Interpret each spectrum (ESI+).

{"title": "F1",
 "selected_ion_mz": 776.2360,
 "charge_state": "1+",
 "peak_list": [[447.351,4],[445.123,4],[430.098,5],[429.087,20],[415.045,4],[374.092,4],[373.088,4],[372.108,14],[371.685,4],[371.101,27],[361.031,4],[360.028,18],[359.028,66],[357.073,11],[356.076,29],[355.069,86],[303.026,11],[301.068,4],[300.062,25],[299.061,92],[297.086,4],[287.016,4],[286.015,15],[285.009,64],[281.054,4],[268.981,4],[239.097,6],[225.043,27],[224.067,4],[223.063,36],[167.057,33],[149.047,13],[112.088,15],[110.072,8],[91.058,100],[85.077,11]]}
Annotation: Reads as siloxane background ion. Retention 421 s.

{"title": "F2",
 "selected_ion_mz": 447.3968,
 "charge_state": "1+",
 "peak_list": [[375.222,5],[201.129,4],[113.133,6,"C8H17+"],[110.073,11],[99.118,15],[86.106,5],[85.102,100,"C6H13+"],[85.077,3],[82.990,73,"H4O3P+"]]}
Annotation: Ion formula probably C26H56O3P+. Retention 422 s.
Possible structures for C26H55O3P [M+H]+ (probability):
- ditridecyl hydrogen phosphite, CCCCCCCCCCCCCOP(O)OCCCCCCCCCCCCC: 0.21
- didodecyl ethyl phosphite, CCCCCCCCCCCCOP(OCC)OCCCCCCCCCCCC: 0.07
- none of these: 0.72

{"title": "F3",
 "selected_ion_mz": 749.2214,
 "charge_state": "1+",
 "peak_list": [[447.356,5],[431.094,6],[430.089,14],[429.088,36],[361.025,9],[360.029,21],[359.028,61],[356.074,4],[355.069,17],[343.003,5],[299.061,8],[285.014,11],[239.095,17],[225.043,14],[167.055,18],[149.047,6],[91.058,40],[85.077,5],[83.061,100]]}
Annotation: Reads as siloxane background ion. Retention 422 s.

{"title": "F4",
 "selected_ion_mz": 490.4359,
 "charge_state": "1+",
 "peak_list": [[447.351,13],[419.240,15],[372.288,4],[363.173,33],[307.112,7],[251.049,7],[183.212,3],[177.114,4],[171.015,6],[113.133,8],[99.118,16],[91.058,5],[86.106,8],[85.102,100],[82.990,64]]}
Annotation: Low-mass fragments fit 113.133 C8H17+, 85.102 C6H13+. Retention 422 s.

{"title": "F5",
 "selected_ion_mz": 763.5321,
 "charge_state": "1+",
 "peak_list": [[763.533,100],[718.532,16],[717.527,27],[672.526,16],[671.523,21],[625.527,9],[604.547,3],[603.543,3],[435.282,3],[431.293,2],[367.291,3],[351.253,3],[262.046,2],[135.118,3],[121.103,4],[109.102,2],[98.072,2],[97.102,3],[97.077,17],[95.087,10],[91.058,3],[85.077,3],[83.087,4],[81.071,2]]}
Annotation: Mass differences fit CH2O2 to 717.527. Low-mass fragments fit 109.102 C8H13+, 97.102 C7H13+, 97.077 C5H9N2+. Retention 423 s.

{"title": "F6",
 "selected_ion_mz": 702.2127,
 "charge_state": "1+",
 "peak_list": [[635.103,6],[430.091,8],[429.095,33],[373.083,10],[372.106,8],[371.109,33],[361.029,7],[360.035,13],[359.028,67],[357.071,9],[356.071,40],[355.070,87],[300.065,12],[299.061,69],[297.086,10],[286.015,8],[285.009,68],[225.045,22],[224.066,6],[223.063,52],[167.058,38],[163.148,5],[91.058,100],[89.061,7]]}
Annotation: Reads as siloxane background ion. Retention 424 s.

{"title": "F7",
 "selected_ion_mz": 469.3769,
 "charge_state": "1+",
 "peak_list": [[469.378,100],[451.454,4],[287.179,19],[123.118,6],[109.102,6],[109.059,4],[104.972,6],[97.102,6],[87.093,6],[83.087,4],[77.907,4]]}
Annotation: Ion formula probably C26H55NaO3P+. Retention 424 s.

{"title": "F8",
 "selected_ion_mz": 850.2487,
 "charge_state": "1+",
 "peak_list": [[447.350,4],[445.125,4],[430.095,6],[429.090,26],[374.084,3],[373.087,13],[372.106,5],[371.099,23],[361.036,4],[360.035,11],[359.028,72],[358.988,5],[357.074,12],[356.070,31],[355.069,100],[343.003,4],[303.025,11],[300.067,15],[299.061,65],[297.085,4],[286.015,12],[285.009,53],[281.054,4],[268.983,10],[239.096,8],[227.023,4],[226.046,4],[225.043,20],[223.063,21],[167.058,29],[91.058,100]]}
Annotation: Reads as siloxane background ion. Retention 426 s.

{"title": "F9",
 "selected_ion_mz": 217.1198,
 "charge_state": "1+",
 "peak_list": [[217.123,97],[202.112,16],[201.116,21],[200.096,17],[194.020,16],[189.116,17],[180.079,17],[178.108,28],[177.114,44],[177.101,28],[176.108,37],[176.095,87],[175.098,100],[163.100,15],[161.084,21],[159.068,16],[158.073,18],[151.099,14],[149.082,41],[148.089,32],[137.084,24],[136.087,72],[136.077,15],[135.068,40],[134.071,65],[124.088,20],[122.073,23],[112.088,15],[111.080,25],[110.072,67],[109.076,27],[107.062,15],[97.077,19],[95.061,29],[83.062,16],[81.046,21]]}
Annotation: Low-mass fragments fit 136.087 C7H10N3+, 134.071 C7H8N3+, 110.072 C5H8N3+, 109.076 C6H9N2+, 95.061 C5H7N2+. Retention 426 s.

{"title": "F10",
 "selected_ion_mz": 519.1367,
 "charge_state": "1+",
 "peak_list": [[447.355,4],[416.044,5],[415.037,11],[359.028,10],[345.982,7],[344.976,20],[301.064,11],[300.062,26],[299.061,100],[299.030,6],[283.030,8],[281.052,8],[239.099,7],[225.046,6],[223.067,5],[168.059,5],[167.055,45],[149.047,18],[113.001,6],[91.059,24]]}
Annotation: Reads as siloxane background ion. Retention 427 s.

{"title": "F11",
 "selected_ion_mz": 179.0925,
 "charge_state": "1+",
 "peak_list": [[179.093,20,"C8H11N4O+ precursor"],[164.118,3],[163.097,4],[162.102,6],[161.082,6,"C8H9N4+ (loss of H2O)"],[139.988,12],[139.098,10],[139.061,14,"C5H7N4O+ (loss of C3H4)"],[138.102,16],[138.086,6],[138.066,4,"C6H8N3O+ (loss of C2H3N)"],[137.105,5],[137.082,100,"C6H9N4+ (loss of C2H2O)"],[136.087,15,"C7H10N3+ (loss of HNCO)"],[134.071,3],[123.092,3],[122.071,8,"C6H8N3+ (loss of C2H3NO)"],[121.076,4],[120.056,7,"C6H6N3+ (loss of C2H5NO)"],[116.972,24],[112.087,11,"C5H10N3+ (loss of C3HNO)"],[111.968,4],[111.092,6,"C6H11N2+ (loss of C2N2O)"],[110.072,14,"C5H8N3+ (loss of C3H3NO)"],[109.077,3],[97.076,9,"C5H9N2+ (loss of C3H2N2O)"],[96.056,6,"C4H6N3+ (loss of C4H5NO)"],[95.061,23,"C5H7N2+ (loss of C3H4N2O)"],[81.045,3]]}
Annotation: C8H11N4O+; most likely C8H10N4O as [M+H]+. No structure assigned. Retention 427 s.

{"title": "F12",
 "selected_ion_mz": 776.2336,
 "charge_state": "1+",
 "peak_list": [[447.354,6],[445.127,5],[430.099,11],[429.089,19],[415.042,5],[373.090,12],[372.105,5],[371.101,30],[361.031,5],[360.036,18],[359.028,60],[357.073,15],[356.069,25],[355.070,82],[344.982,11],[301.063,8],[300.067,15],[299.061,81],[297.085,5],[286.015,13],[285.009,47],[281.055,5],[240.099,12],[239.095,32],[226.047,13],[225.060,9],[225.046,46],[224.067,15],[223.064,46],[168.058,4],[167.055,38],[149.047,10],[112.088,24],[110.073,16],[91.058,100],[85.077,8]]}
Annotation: Reads as siloxane background ion. Retention 429 s.

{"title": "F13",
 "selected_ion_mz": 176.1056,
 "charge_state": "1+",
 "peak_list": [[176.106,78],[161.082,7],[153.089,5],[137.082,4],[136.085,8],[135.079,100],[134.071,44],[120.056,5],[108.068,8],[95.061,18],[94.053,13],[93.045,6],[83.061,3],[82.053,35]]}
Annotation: Low-mass fragments fit 134.071 C7H8N3+, 120.056 C6H6N3+. Retention 429 s.

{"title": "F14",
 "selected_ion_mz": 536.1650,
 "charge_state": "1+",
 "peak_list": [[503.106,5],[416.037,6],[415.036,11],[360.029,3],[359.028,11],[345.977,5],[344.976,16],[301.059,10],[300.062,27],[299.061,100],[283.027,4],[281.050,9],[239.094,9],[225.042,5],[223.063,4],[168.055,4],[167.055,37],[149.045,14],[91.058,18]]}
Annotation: Reads as siloxane background ion. Retention 430 s.

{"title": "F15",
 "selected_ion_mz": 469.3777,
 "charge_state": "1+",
 "peak_list": [[469.377,100,"C26H55NaO3P+ precursor"],[452.460,3],[407.430,4],[287.174,22,"C13H29NaO3P+ (loss of C13H26)"],[257.142,2],[201.112,2],[149.024,3],[136.118,2],[109.102,2],[104.972,4,"H3NaO3P+"],[97.102,4,"C7H13+"],[95.087,3,"C7H11+"],[87.093,7],[85.077,3],[83.087,3],[81.071,2]]}
Annotation: [M+Na]+ of C26H55O3P; a weak lead is ditridecyl hydrogen phosphite, CCCCCCCCCCCCCOP(O)OCCCCCCCCCCCCC or something close to it. Retention 430 s.
Possible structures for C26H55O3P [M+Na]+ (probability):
- ditridecyl hydrogen phosphite, CCCCCCCCCCCCCOP(O)OCCCCCCCCCCCCC: 0.51
- none of these: 0.49

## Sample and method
Instrument: Q Exactive
Run type: blank
Dataset: MS Human Habitat Group 4
Accession: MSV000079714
